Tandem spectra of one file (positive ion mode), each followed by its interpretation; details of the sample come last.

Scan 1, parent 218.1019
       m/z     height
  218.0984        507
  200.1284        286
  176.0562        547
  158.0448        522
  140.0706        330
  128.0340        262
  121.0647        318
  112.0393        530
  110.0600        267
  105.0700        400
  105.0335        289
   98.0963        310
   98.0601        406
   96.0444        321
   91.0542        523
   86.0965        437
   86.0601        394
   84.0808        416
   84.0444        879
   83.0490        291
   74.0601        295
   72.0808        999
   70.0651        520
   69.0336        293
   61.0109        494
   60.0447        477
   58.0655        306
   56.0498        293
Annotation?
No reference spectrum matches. Formula: undetermined. Mass differences fit C3H6 to 176.0562, C5H8O4 to 86.0601, C6H10O5 to 56.0498. Low-mass fragments fit 158.0448 C6H8NO4+, 140.0706 C7H10NO2+, 128.0340 C5H6NO3+, 112.0393 C5H6NO2+, 110.0600 C6H8NO+, 98.0963 C6H12N+, 98.0601 C5H8NO+, 96.0444 C5H6NO+, 86.0965 C5H12N+, 86.0601 C4H8NO+, 84.0808 C5H10N+, 84.0444 C4H6NO+, 83.0490 C5H7O+, 74.0601 C3H8NO+, 72.0808 C4H10N+, 70.0651 C4H8N+, 69.0336 C4H5O+, 60.0447 C2H6NO+, 58.0655 C3H8N+, 56.0498 C3H6N+. It comes off at 8 s.

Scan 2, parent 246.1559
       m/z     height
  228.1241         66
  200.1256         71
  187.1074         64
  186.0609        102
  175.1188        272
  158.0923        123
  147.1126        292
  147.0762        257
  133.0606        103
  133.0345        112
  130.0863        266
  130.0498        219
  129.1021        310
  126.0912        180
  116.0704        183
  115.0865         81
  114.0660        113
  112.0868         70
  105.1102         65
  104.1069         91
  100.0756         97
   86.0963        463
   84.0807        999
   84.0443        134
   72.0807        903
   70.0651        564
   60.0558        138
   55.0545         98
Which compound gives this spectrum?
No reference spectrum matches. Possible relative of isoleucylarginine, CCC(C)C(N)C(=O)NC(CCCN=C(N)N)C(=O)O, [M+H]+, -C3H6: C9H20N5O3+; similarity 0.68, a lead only. Ranked ion formulas (unconfirmed): C9H20N5O3+ 0.40. Low-mass fragments fit 158.0923 C6H12N3O2+, 147.1126 C6H15N2O2+, 147.0762 C5H11N2O3+, 129.1021 C6H13N2O+, 126.0912 C7H12NO+, 115.0865 C5H11N2O+, 114.0660 C4H8N3O+, 112.0868 C5H10N3+, 104.1069 C5H14NO+, 100.0756 C5H10NO+, 86.0963 C5H12N+, 84.0807 C5H10N+, 84.0443 C4H6NO+, 72.0807 C4H10N+, 70.0651 C4H8N+. It comes off at 20 s.

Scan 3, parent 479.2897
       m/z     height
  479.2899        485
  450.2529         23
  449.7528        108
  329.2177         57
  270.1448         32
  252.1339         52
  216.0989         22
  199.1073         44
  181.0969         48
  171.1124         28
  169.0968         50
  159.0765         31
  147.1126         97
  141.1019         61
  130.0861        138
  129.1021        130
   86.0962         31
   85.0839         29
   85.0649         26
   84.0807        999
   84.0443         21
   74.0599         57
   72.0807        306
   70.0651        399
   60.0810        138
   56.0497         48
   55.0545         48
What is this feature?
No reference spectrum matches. Ranked ion formulas (unconfirmed): C29H39N2O4+ 0.64. If right, neutral C29H38N2O4, [M+H]+. If C29H39N2O4+: fragments: 199.1073 C9H15N2O3+, 181.0969 C9H13N2O2+, 169.0968 C8H13N2O2+, 147.1126 C6H15N2O2+, 141.1019 C7H13N2O+, 130.0861 C6H12NO2+, 129.1021 C6H13N2O+, 84.0807 C5H10N+, 74.0599 C3H8NO+, 72.0807 C4H10N+, 70.0651 C4H8N+, 60.0810 C3H10N+, 56.0497 C3H6N+, 55.0545 C4H7+. It comes off at 34 s.

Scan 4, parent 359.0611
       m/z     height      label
  359.0609        582 C11H17N2NaO8P+ (precursor)
  265.0799         35
  247.0687         60
  246.1558         27
  233.0182        217
  215.0078        490
  175.1187         56
  158.0923         23
  157.1333         31
  149.0322         55 C5H6N2NaO2+
  147.1130         48 C6H15N2O2+
  147.0763         31
  134.9819         27
  132.0767        146
  130.0863         58 C6H12NO2+
  129.1022         97 C6H13N2O+
  121.0259         28
  116.0705         76 C5H10NO2+
  112.0868         27
  110.0713         24
   90.0549         43 C3H8NO2+
   86.0964        214  C5H12N+
   84.0807        193  C5H10N+
   84.0444         55  C4H6NO+
   81.0335        999   C5H5O+
   72.0808        210  C4H10N+
   70.0651        332   C4H8N+
   60.0558         21
Annotation?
[M+Na]+ of C11H17N2O8P; a weak lead is COP(=O)(O)OCC1OC(n2cc(C)c(=O)[nH]c2=O)CC1O or something close to it. (p = 0.52). It comes off at 39 s.
Candidates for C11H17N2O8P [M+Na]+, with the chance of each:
- COP(=O)(O)OCC1OC(n2cc(C)c(=O)[nH]c2=O)CC1O: 0.21
- Cc1cn(C2CC(O)C(COCP(=O)(O)O)O2)c(=O)[nH]c1=O: 0.08
- Cc1cn(C2CC(O)C(C)(OCP(=O)(O)O)O2)c(=O)[nH]c1=O: 0.04
- other: 0.67

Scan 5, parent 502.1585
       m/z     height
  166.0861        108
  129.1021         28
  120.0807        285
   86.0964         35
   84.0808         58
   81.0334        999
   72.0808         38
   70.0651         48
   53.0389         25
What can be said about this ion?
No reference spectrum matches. Ranked ion formulas (unconfirmed): C20H29N3O10P+ 0.27. Low-mass fragments fit 120.0807 C8H10N+, 84.0808 C5H10N+, 81.0334 C5H5O+. It comes off at 41 s.

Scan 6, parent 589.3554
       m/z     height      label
  589.3573        999 C26H49N6O9+ (precursor)
  490.2867         90 C21H40N5O8+ (loss of C5H9NO)
  375.2612         50
  245.1139         53
  187.1077        176 C8H15N2O3+
  159.1127        799 C7H15N2O2+
  137.0457        127 C5H5N4O+
  130.0861         60 C6H12NO2+
  129.1019        143 C6H13N2O+
  120.0808         50  C8H10N+
  114.0914        203 C6H12NO+
  112.0504         63 C4H6N3O+
  110.0713        109  C5H8N3+
  102.0912         81 C5H12NO+
   97.0285         54  C5H5O2+
   88.0394         52 C3H6NO2+
   87.0551        149 C3H7N2O+
   86.0965        127  C5H12N+
   85.0648        202   C5H9O+
   84.0807        924  C5H10N+
   84.0445         58  C4H6NO+
   74.0601         52  C3H8NO+
   72.0808        884  C4H10N+
   70.0652        175   C4H8N+
   67.0543        112    C5H7+
   60.0811         74  C3H10N+
   60.0446        133  C2H6NO+
   55.0546        105    C4H7+
Identity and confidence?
Best ion formula, uncertain: C26H49N6O9+. Another ion of the same compound would help confirm this. (p = 0.70). It comes off at 61 s.

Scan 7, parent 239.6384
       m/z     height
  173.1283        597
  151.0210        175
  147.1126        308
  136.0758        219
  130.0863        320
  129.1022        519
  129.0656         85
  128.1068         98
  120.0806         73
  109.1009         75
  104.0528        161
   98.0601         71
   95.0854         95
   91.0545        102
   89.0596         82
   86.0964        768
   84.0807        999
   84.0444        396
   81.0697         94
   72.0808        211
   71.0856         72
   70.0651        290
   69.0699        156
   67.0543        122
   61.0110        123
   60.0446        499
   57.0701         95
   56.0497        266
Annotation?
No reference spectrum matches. Formula: undetermined. It comes off at 66 s.

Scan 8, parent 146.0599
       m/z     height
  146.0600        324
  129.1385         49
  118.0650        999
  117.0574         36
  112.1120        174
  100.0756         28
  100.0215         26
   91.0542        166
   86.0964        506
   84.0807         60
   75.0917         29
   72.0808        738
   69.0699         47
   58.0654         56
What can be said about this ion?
Best ion formula, uncertain: C9H8NO+. It comes off at 70 s.

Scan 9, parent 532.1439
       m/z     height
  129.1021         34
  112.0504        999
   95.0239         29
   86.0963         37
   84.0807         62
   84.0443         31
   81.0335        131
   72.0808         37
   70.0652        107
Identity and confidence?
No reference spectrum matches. Formula: undetermined. Low-mass fragments fit 112.0504 C4H6N3O+, 84.0807 C5H10N+, 81.0335 C5H5O+, 70.0652 C4H8N+. It comes off at 122 s.

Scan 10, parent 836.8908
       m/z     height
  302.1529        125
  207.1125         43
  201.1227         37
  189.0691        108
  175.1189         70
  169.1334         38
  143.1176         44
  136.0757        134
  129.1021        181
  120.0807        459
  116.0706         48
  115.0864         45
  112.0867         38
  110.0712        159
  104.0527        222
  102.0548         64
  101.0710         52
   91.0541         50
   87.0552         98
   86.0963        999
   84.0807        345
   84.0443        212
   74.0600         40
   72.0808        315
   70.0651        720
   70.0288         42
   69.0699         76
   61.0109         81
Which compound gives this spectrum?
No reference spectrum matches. Formula: undetermined. Low-mass fragments fit 136.0757 C8H10NO+, 129.1021 C6H13N2O+, 120.0807 C8H10N+, 110.0712 C5H8N3+, 102.0548 C4H8NO2+, 101.0710 C4H9N2O+, 87.0552 C3H7N2O+, 86.0963 C5H12N+, 84.0807 C5H10N+, 84.0443 C4H6NO+, 72.0808 C4H10N+, 70.0651 C4H8N+, 69.0699 C5H9+. It comes off at 147 s.

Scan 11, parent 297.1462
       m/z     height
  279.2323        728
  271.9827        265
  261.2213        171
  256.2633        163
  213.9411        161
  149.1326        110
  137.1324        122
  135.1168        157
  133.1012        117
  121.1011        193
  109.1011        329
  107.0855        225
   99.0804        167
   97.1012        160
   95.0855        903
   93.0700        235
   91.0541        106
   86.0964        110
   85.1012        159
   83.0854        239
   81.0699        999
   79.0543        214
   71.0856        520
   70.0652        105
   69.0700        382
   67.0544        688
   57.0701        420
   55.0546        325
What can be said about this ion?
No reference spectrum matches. Formula: undetermined. Low-mass fragments fit 149.1326 C11H17+, 137.1324 C10H17+, 135.1168 C10H15+, 133.1012 C10H13+, 121.1011 C9H13+, 109.1011 C8H13+, 107.0855 C8H11+, 99.0804 C6H11O+, 97.1012 C7H13+, 95.0855 C7H11+, 93.0700 C7H9+, 91.0541 C7H7+, 86.0964 C5H12N+, 85.1012 C6H13+, 83.0854 C6H11+, 81.0699 C6H9+, 79.0543 C6H7+, 71.0856 C5H11+, 70.0652 C4H8N+, 69.0700 C5H9+, 67.0544 C5H7+, 57.0701 C4H9+, 55.0546 C4H7+. It comes off at 177 s.

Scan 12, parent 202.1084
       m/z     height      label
  202.1088        990 C10H12N5+ (precursor)
  184.1326        174
  179.0931        173
  175.0977        238 C9H11N4+ (loss of HCN)
  162.0898        270 C8H10N4+•
  161.0820        999 C8H9N4+ (loss of C2H3N)
  160.0864        112 C9H10N3+ (loss of CH2N2)
  156.1753        184
  154.0863        173
  134.0714        250 C7H8N3+ (loss of C3H4N2)
  122.0712        120 C6H8N3+ (loss of C4H4N2)
  121.0634        128 C6H7N3+•
  120.0555        336 C6H6N3+ (loss of C4H6N2)
  120.0112         56
  107.0602        112 C6H7N2+ (loss of C4H5N3)
  105.0699        102
   95.0602         61 C5H7N2+ (loss of C5H5N3)
   93.0445        177 C5H5N2+ (loss of C5H7N3)
   86.0963        243
   84.0808        163
   81.0446         96 C4H5N2+ (loss of C6H7N3)
   72.0807        117
   70.0651        136 C4H8N+ (loss of C6H4N4)
   69.0700         54 C5H9+ (loss of C5H3N5)
   68.0495        113 C4H6N+ (loss of C6H6N4)
   61.0108         61
   56.0497        177 C3H6N+ (loss of C7H6N4)
   55.0545         52 C4H7+ (loss of C6H5N5)
Annotation?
Best ion formula, uncertain: C10H12N5+. (p = 0.86). It comes off at 230 s.

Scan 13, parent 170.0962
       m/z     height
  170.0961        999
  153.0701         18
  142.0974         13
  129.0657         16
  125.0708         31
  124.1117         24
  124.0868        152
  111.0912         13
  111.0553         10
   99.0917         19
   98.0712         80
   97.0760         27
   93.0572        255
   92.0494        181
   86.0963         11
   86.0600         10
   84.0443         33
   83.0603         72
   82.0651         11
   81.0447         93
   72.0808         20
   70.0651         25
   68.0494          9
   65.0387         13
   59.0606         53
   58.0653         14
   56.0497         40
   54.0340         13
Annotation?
Ion formula C12H12N+; adduct and structure open. It comes off at 269 s.

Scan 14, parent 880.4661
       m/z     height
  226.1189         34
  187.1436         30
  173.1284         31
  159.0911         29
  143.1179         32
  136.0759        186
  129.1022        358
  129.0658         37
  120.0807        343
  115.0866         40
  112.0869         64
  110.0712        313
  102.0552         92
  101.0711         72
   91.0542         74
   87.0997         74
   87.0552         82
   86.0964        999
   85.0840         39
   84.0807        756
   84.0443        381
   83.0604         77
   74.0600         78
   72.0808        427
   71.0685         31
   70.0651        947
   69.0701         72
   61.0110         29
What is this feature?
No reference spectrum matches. Formula: undetermined. Low-mass fragments fit 136.0759 C8H10NO+, 129.1022 C6H13N2O+, 120.0807 C8H10N+, 112.0869 C5H10N3+, 110.0712 C5H8N3+, 102.0552 C4H8NO2+, 101.0711 C4H9N2O+, 91.0542 C7H7+, 87.0552 C3H7N2O+, 86.0964 C5H12N+, 84.0807 C5H10N+, 84.0443 C4H6NO+, 83.0604 C4H7N2+, 74.0600 C3H8NO+, 72.0808 C4H10N+, 70.0651 C4H8N+, 69.0701 C5H9+. It comes off at 351 s.

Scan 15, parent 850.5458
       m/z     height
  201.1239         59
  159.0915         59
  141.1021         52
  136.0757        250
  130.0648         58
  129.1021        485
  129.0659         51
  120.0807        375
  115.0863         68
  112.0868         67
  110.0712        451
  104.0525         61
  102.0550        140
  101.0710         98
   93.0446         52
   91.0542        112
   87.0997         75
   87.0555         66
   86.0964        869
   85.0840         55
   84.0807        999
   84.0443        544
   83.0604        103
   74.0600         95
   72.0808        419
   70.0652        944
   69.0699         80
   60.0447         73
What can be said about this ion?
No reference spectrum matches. Formula: undetermined. Low-mass fragments fit 159.0915 C10H11N2+, 141.1021 C7H13N2O+, 136.0757 C8H10NO+, 130.0648 C9H8N+, 129.1021 C6H13N2O+, 129.0659 C5H9N2O2+, 120.0807 C8H10N+, 115.0863 C5H11N2O+, 112.0868 C5H10N3+, 110.0712 C5H8N3+, 102.0550 C4H8NO2+, 101.0710 C4H9N2O+, 93.0446 C5H5N2+, 91.0542 C7H7+, 87.0555 C3H7N2O+, 86.0964 C5H12N+, 84.0807 C5H10N+, 84.0443 C4H6NO+, 83.0604 C4H7N2+, 74.0600 C3H8NO+, 72.0808 C4H10N+, 70.0652 C4H8N+, 69.0699 C5H9+, 60.0447 C2H6NO+. It comes off at 358 s.

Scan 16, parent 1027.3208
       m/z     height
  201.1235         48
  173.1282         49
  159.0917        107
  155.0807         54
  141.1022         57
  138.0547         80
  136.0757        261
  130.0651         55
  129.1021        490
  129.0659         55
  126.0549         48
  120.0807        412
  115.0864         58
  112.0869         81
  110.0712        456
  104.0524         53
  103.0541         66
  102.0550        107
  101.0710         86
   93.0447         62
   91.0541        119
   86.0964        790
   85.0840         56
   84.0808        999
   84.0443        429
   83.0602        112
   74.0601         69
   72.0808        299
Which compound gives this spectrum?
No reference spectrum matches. Formula: undetermined. Low-mass fragments fit 159.0917 C10H11N2+, 141.1022 C7H13N2O+, 138.0547 C7H8NO2+, 136.0757 C8H10NO+, 130.0651 C9H8N+, 129.1021 C6H13N2O+, 129.0659 C5H9N2O2+, 120.0807 C8H10N+, 115.0864 C5H11N2O+, 112.0869 C5H10N3+, 110.0712 C5H8N3+, 103.0541 C8H7+, 102.0550 C4H8NO2+, 101.0710 C4H9N2O+, 93.0447 C5H5N2+, 91.0541 C7H7+, 86.0964 C5H12N+, 84.0808 C5H10N+, 84.0443 C4H6NO+, 83.0602 C4H7N2+, 74.0601 C3H8NO+, 72.0808 C4H10N+. It comes off at 359 s.

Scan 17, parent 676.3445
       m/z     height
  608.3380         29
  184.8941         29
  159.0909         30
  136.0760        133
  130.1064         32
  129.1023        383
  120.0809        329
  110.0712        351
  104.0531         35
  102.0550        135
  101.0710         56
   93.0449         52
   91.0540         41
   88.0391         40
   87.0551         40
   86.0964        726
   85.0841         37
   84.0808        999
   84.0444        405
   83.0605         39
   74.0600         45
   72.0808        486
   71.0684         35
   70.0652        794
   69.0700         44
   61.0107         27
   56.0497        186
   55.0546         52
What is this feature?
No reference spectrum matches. Formula: undetermined. Low-mass fragments fit 136.0760 C8H10NO+, 129.1023 C6H13N2O+, 120.0809 C8H10N+, 110.0712 C5H8N3+, 102.0550 C4H8NO2+, 101.0710 C4H9N2O+, 93.0449 C5H5N2+, 86.0964 C5H12N+, 84.0808 C5H10N+, 84.0444 C4H6NO+, 72.0808 C4H10N+, 70.0652 C4H8N+, 56.0497 C3H6N+, 55.0546 C4H7+. It comes off at 366 s.

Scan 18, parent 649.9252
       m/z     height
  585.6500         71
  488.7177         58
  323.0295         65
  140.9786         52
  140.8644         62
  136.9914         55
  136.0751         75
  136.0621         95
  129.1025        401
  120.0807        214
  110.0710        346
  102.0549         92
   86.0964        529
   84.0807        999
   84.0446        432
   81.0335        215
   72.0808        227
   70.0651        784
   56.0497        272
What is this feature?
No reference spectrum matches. Formula: undetermined. Low-mass fragments fit 129.1025 C6H13N2O+, 120.0807 C8H10N+, 110.0710 C5H8N3+, 102.0549 C4H8NO2+, 86.0964 C5H12N+, 84.0807 C5H10N+, 84.0446 C4H6NO+, 81.0335 C5H5O+, 72.0808 C4H10N+, 70.0651 C4H8N+, 56.0497 C3H6N+. It comes off at 372 s.

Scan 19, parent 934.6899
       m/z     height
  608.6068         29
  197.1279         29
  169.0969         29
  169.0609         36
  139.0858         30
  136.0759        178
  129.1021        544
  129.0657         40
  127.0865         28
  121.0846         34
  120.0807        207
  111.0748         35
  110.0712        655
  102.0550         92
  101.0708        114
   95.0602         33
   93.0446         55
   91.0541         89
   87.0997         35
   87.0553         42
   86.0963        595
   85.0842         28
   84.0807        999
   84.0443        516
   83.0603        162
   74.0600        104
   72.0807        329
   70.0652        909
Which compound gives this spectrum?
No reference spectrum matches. Formula: undetermined. Low-mass fragments fit 136.0759 C8H10NO+, 129.1021 C6H13N2O+, 120.0807 C8H10N+, 110.0712 C5H8N3+, 102.0550 C4H8NO2+, 101.0708 C4H9N2O+, 93.0446 C5H5N2+, 91.0541 C7H7+, 86.0963 C5H12N+, 84.0807 C5H10N+, 84.0443 C4H6NO+, 83.0603 C4H7N2+, 74.0600 C3H8NO+, 72.0807 C4H10N+, 70.0652 C4H8N+. It comes off at 374 s.

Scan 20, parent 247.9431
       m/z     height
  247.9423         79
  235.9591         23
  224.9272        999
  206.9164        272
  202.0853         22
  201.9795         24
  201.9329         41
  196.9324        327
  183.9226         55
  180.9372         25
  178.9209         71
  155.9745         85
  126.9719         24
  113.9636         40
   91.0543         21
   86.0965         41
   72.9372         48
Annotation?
Reads as inorganic or metal-containing ion. (p = 0.80). It comes off at 404 s.

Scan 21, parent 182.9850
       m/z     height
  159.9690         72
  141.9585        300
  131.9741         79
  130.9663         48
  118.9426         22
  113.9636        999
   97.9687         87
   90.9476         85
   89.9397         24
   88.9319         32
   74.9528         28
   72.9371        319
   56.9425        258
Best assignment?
Reads as inorganic or metal-containing ion. (p = 0.80). It comes off at 450 s.

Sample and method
Sample origin: Mus musculus
Mass spectrometer: Q Exactive
This injection: distance from anus: 35 cm; method: C8 reverse phase, positive mode, Q Exactive ddMS2; material: small intestine tissue; time: 12 days post infection; treatment: uninfected control; setting: jejunum; health: healthy
Study: Mice GIMap Small-Intestine Positive
Accession: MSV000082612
